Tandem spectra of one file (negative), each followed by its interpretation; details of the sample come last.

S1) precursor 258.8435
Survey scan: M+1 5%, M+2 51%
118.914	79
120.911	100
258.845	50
Reads as inorganic or metal-containing ion. A better scan would help confirm this. (p = 0.78). RT = 0.8 min

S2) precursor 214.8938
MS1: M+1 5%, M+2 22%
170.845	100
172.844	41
Reads as inorganic or metal-containing ion. A better scan would help confirm this. (p = 0.78). RT = 0.8 min

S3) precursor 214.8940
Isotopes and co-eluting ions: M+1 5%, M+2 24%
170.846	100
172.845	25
Reads as inorganic or metal-containing ion. A better scan would help confirm this. (p = 0.78). RT = 0.8 min

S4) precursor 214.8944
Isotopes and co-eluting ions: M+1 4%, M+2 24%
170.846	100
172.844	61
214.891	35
Reads as inorganic or metal-containing ion. A better scan would help confirm this. (p = 0.78). RT = 0.8 min

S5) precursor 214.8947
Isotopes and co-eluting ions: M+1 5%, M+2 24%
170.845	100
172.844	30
Reads as inorganic or metal-containing ion. A better scan would help confirm this. (p = 0.77). RT = 0.9 min

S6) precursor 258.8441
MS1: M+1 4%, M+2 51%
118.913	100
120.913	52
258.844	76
Reads as inorganic or metal-containing ion. A better scan would help confirm this. (p = 0.78). RT = 0.9 min

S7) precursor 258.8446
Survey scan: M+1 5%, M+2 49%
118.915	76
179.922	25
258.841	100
Reads as inorganic or metal-containing ion. A better scan would help confirm this. (p = 0.78). RT = 0.9 min

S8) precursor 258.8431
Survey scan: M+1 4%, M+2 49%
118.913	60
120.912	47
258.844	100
Reads as inorganic or metal-containing ion. A better scan would help confirm this. (p = 0.78). RT = 0.9 min

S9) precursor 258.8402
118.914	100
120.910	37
Reads as inorganic or metal-containing ion. (p = 0.80). RT = 1.0 min

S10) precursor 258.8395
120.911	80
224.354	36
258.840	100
Reads as inorganic or metal-containing ion. A better scan would help confirm this. (p = 0.78). RT = 1.0 min

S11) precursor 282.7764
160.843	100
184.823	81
Reads as inorganic or metal-containing ion. A better scan would help confirm this. (p = 0.78). RT = 4.4 min

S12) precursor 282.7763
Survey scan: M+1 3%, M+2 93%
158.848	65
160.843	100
Reads as inorganic or metal-containing ion. A better scan would help confirm this. (p = 0.78). RT = 4.5 min

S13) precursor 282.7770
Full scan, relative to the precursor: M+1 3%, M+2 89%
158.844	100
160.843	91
Reads as inorganic or metal-containing ion. A better scan would help confirm this. (p = 0.78). RT = 4.6 min

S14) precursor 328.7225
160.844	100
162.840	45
Reads as inorganic or metal-containing ion. A better scan would help confirm this. (p = 0.78). RT = 4.6 min

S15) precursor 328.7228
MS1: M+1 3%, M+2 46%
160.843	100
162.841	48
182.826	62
Reads as inorganic or metal-containing ion. A better scan would help confirm this. (p = 0.78). RT = 4.7 min

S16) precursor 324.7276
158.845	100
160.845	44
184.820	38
Reads as inorganic or metal-containing ion. A better scan would help confirm this. (p = 0.78). RT = 4.8 min

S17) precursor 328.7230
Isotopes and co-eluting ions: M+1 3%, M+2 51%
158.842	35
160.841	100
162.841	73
Reads as inorganic or metal-containing ion. A better scan would help confirm this. (p = 0.78). RT = 4.8 min

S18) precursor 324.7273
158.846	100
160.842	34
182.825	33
Reads as inorganic or metal-containing ion. A better scan would help confirm this. (p = 0.78). RT = 4.8 min

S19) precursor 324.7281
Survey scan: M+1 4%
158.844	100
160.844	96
Reads as inorganic or metal-containing ion. A better scan would help confirm this. (p = 0.78). RT = 4.8 min

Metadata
Species: Asparagopsis taxiformis
Instrument: Bruker timsTOF
Material: gametophyte thalli
Time: Winter
Sampling year: 2022
Sample: sample source: sample; site: Bat galim; chromatography: Reversed phase; Phenomenex Kinetex C18 (50 x 2.1mm,1.7um)
Project: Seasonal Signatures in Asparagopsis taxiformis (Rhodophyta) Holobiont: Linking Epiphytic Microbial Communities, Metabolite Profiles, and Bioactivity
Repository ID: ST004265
